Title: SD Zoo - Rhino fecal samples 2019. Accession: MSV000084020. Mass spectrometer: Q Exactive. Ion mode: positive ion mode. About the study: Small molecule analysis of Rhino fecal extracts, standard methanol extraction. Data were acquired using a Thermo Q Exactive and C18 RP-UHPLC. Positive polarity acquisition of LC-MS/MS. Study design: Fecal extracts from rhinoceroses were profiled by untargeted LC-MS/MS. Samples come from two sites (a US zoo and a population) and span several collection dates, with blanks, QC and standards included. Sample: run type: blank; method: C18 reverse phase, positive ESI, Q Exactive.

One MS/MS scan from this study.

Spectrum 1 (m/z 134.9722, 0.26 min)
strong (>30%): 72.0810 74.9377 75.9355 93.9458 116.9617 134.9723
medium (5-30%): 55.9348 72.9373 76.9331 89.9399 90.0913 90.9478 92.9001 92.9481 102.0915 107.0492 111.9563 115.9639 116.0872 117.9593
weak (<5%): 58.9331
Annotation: Reads as inorganic or metal-containing ion.
